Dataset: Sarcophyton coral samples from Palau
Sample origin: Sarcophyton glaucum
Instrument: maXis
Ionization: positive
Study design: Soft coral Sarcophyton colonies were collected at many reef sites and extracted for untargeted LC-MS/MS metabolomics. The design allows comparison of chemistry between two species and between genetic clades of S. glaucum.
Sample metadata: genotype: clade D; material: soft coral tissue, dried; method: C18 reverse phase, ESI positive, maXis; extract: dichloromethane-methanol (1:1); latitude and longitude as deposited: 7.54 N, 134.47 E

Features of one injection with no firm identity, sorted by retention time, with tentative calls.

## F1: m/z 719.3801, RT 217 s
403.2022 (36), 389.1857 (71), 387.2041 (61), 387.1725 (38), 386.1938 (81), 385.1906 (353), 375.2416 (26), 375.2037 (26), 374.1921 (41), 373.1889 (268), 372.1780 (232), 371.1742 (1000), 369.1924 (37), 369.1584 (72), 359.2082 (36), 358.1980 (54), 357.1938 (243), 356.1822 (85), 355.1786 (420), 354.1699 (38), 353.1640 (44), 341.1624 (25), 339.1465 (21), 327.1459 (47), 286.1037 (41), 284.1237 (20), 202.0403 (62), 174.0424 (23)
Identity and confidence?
Candidate ion formulas, none certain: C34H59N2O12S+ (100% of fragment height). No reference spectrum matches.

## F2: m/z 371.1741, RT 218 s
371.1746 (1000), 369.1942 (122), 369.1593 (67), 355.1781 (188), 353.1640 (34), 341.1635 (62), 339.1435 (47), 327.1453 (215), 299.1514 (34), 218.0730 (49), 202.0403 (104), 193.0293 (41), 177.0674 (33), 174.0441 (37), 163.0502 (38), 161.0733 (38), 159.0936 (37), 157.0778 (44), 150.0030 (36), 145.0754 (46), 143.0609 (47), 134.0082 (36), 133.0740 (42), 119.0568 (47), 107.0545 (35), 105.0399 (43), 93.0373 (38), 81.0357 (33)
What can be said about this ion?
Neutral losses: H2O to 353.1640, CH2O to 341.1635. By mass alone: 143.0609 C9H7N2+. No formula scored well. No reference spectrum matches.

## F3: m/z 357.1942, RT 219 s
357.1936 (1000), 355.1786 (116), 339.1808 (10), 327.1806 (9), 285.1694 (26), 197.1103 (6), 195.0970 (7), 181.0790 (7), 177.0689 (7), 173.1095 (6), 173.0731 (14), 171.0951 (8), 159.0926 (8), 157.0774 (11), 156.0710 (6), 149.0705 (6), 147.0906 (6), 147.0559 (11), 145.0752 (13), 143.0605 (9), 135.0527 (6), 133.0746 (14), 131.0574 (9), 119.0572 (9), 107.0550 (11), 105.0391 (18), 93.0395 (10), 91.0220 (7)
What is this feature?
By mass alone: 143.0605 C9H7N2+. Candidate ion formulas, none certain: C17H30N2O4P+ (41% of fragment height). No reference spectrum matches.

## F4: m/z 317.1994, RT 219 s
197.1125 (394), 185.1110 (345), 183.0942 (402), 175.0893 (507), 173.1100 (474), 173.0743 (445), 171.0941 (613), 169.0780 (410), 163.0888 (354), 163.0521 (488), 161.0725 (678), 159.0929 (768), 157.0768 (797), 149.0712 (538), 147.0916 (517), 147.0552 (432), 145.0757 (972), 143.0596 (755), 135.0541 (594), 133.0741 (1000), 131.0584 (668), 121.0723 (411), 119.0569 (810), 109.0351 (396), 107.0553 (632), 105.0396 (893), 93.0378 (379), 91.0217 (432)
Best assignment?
No formula scored well. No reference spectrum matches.

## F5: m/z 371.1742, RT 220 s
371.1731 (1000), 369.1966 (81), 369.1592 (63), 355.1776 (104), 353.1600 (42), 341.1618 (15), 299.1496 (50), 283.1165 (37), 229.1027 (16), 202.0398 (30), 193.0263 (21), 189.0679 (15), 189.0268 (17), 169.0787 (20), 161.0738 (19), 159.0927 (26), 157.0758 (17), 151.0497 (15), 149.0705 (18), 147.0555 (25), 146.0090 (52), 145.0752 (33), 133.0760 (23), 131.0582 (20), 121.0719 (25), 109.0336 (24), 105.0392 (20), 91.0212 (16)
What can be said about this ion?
Neutral losses: CH2O to 341.1618. No formula scored well. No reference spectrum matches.

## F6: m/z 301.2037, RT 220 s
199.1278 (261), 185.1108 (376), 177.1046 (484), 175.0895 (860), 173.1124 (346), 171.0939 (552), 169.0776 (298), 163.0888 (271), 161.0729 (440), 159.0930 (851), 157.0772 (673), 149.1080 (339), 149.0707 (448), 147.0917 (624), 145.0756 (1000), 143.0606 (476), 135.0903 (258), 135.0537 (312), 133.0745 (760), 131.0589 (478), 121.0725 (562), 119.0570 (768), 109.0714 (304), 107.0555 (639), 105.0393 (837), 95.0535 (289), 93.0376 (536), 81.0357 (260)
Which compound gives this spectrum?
By mass alone: 143.0606 C9H7N2+. No formula scored well. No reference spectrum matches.

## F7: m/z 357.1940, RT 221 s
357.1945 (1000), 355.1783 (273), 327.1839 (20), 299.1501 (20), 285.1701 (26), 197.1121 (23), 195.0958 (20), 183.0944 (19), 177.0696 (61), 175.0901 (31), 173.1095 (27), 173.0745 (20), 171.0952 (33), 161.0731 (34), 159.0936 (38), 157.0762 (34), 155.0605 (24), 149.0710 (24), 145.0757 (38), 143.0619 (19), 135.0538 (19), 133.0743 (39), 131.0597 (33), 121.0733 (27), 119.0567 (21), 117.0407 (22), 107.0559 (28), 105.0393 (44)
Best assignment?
Candidate ion formulas, none certain: C17H30N2O4P+ (56% of fragment height). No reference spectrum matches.

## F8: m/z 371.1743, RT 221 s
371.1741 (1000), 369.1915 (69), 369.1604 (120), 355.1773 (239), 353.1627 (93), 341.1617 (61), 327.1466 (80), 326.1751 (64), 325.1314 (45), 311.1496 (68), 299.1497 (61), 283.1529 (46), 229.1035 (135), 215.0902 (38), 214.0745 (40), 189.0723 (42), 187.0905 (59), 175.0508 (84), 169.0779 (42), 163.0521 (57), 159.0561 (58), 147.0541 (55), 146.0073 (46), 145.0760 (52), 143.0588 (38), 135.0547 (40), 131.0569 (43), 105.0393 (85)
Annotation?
Neutral losses: H2O to 353.1627, C2H6O to 325.1314. No formula scored well. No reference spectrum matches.

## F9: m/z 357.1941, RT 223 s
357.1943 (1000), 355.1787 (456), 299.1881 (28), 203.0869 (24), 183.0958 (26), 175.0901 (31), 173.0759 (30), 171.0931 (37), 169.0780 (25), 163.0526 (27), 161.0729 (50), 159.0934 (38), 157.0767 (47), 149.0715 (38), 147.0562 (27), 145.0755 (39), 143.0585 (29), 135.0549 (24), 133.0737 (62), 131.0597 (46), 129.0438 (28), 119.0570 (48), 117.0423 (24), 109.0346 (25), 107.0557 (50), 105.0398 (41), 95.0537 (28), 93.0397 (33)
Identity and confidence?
Candidate ion formulas, none certain: C17H30N2O4P+ (52% of fragment height). The first would be C17H29N2O4P as [M+H]+. Under C17H30N2O4P+: fragments: 163.0526 C6H12O3P+, 149.0715 C8H9N2O+, 143.0585 C2H12N2O3P+, 135.0549 C7H7N2O+, 129.0438 C8H5N2+. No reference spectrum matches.

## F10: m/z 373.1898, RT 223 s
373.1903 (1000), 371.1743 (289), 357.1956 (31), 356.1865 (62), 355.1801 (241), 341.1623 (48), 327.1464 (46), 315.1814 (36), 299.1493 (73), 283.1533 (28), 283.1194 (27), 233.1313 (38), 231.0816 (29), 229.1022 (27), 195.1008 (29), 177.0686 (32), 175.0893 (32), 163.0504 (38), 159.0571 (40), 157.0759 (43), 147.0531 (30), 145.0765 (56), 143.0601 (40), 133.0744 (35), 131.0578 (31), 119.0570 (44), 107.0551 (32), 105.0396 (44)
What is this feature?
Neutral losses: CH4O to 341.1623, C2H6O to 327.1464. By mass alone: 143.0601 C9H7N2+. No formula scored well. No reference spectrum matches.

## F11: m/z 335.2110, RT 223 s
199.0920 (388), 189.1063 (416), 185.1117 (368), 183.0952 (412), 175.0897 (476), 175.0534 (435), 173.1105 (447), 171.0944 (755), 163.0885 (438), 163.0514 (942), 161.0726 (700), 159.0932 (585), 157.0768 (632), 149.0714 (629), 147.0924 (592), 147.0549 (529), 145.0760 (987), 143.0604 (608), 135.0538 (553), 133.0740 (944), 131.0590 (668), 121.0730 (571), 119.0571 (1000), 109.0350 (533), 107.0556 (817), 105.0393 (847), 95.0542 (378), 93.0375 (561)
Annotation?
By mass alone: 143.0604 C9H7N2+. No formula scored well. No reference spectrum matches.

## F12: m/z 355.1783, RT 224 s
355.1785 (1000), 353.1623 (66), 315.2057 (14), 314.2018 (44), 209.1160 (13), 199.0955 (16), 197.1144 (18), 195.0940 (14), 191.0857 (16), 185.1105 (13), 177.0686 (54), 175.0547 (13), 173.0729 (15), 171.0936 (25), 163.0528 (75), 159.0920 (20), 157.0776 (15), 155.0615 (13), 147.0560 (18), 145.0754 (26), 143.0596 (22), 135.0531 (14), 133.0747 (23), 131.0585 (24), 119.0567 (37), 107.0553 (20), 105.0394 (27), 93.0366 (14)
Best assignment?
No formula scored well. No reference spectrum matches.

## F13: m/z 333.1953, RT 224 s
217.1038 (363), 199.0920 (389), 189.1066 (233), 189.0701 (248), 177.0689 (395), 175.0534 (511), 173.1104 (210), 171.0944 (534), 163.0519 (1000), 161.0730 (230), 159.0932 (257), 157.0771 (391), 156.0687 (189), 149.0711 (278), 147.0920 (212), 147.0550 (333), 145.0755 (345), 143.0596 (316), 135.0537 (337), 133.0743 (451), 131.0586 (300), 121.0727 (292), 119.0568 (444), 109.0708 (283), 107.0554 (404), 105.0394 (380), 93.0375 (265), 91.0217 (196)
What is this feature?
No formula scored well. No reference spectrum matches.

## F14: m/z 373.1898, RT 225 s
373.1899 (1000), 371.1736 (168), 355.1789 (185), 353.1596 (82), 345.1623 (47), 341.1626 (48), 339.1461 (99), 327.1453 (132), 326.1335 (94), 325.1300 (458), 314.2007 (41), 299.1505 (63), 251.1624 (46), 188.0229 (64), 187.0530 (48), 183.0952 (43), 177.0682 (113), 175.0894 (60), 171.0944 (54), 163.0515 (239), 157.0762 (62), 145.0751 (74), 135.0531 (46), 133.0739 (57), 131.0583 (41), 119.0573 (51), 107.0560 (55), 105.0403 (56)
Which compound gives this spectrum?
Neutral losses: H2O to 355.1789, CH4O to 341.1626. No formula scored well. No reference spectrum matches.

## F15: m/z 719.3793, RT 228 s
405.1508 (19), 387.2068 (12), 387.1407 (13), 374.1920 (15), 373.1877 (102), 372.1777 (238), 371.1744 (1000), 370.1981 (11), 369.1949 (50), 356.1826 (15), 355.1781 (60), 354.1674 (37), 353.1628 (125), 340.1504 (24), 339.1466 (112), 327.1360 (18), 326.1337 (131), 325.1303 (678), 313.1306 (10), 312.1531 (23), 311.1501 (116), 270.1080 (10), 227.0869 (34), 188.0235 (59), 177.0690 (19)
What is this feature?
Candidate ion formulas, none certain: C34H59N2O12S+ (94% of fragment height). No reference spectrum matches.

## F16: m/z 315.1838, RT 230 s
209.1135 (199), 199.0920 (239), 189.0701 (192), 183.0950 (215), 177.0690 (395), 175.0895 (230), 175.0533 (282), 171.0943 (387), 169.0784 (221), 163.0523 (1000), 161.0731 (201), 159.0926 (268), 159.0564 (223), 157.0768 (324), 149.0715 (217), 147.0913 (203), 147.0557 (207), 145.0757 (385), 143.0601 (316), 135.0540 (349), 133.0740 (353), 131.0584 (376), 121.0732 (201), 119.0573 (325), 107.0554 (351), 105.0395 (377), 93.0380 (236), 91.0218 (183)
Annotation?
By mass alone: 143.0601 C9H7N2+. No formula scored well. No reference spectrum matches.

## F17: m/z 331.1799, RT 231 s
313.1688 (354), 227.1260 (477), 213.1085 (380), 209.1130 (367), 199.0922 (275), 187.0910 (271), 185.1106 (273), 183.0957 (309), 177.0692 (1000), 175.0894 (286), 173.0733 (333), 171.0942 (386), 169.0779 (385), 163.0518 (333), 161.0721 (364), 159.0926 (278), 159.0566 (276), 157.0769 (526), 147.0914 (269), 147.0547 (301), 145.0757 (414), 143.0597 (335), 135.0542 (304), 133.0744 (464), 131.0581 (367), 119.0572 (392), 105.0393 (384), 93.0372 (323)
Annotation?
Neutral losses: H2O to 313.1688. No formula scored well. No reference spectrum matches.

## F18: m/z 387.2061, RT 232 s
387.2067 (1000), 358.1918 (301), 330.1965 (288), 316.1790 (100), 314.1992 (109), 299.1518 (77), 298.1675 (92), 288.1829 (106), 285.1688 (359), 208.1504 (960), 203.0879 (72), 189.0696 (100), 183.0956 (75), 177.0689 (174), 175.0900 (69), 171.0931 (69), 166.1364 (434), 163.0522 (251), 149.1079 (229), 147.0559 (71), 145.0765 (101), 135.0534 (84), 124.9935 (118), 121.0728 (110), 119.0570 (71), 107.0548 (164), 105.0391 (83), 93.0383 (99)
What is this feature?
By mass alone: 149.1079 C9H13N2+. No formula scored well. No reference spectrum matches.

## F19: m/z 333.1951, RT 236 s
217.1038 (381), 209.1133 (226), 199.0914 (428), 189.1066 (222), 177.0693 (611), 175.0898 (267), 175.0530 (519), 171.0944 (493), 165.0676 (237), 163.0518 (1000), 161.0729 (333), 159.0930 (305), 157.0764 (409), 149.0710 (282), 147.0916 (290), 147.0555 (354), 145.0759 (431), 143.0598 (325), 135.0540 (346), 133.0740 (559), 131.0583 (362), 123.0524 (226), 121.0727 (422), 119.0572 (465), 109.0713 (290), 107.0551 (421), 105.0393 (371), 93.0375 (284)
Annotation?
By mass alone: 143.0598 C9H7N2+. No formula scored well. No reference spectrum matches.
